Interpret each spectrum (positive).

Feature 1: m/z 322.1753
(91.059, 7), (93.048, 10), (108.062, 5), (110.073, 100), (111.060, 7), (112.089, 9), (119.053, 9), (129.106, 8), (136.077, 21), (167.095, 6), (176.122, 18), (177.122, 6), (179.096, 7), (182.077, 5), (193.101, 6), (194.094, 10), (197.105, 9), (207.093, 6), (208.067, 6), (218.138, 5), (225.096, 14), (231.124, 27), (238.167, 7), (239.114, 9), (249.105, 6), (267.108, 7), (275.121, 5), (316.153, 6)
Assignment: Ion formula probably C16H24N3O4+. Estimated probability 0.59. It comes off at 2.7 min.
Peak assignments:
  m/z 218.138 C10H20NO4+
  m/z 207.093 C14H11N2+
  m/z 194.094 C14H12N+
  m/z 193.101 C15H13+
  m/z 177.122 C7H17N2O3+
  m/z 136.077 C8H10NO+

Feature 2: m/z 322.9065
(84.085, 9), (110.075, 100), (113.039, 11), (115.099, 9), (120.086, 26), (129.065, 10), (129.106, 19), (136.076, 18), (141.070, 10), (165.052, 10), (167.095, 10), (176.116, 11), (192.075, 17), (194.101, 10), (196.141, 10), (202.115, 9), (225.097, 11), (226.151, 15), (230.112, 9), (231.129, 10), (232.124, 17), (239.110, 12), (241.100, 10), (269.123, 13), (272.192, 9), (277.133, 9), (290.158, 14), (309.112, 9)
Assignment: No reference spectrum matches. Formula: undetermined. It comes off at 3.1 min.

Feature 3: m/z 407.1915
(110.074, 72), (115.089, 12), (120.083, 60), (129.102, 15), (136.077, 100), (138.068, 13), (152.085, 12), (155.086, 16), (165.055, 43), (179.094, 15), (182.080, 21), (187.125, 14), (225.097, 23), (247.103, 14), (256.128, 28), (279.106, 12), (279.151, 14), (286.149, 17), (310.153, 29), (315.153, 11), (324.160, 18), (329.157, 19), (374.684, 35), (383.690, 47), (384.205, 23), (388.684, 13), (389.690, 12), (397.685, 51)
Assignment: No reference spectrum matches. Formula: undetermined. By mass alone: 155.086 C12H11+. It comes off at 3.6 min.

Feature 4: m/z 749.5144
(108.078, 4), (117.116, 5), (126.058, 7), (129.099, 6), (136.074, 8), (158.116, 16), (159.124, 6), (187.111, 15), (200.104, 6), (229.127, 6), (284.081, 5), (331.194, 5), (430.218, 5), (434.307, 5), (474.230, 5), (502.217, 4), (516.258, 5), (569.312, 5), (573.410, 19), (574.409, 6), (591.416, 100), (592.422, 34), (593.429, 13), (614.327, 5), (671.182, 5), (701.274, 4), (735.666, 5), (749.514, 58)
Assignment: Ion formula probably C38H73N2O12+. Estimated probability 0.68. It comes off at 3.7 min.
Peak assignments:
  m/z 749.514 C38H73N2O12+ precursor
  m/z 593.429 C31H61O10+
  m/z 591.416 C30H59N2O9+
  m/z 434.307 C22H44NO7+
  m/z 187.111 C13H15O+
  m/z 158.116 C8H16NO2+

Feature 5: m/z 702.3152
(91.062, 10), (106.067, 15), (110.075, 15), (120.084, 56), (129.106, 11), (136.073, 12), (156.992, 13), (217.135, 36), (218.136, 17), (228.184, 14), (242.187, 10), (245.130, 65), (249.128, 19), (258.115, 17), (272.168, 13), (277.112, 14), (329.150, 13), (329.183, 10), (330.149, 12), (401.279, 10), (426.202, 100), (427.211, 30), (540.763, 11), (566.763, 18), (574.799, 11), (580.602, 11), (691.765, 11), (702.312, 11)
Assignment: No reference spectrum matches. Ranked ion formulas (unconfirmed): C40H46F2N3O4S+, score 0.84. The first would be C40H45F2N3O4S as [M+H]+. If C40H46F2N3O4S+: fragment formulas: 129.106 C8H14F+, 120.084 C5H14NS+. It comes off at 4.2 min.

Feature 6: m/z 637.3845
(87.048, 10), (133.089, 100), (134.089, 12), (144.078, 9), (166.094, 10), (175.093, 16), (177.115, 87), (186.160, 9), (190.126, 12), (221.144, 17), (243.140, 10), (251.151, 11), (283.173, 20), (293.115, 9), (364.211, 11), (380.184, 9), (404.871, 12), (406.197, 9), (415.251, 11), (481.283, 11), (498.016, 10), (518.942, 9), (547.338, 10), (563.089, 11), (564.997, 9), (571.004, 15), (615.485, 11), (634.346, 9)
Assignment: Ion formula probably C29H54N6NaO8+. This ion alone may not settle the call. Estimated probability 0.70. It comes off at 4.6 min.
Peak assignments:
  m/z 406.197 C18H29N3NaO6+
  m/z 186.160 C9H20N3O+
  m/z 144.078 C8H11NNa+

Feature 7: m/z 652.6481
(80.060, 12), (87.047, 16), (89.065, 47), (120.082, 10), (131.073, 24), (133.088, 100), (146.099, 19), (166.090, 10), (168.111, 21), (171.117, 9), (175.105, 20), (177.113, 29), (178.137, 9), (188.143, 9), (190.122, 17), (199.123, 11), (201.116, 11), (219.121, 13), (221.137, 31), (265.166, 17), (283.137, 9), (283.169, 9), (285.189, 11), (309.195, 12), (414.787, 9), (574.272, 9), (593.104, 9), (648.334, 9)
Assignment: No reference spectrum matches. Formula: undetermined. By mass alone: 171.117 C13H15+. It comes off at 4.6 min.

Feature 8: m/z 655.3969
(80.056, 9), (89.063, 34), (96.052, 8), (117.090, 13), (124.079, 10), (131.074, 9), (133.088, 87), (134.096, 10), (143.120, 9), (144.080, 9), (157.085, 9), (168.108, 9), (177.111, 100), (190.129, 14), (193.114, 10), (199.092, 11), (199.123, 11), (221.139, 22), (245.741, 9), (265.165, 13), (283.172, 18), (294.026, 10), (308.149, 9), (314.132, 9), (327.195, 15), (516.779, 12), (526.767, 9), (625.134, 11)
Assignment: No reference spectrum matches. Formula: undetermined. By mass alone: 134.096 C9H12N+. It comes off at 4.6 min.

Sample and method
Organism or sample type: Homo sapiens
Instrument: maXis
Method: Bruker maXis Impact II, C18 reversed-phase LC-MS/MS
Material: sputum
Extract: ethyl acetate and methanol
Clinical group: cystic fibrosis
Data set: Longitudinal CF Sputum Samples
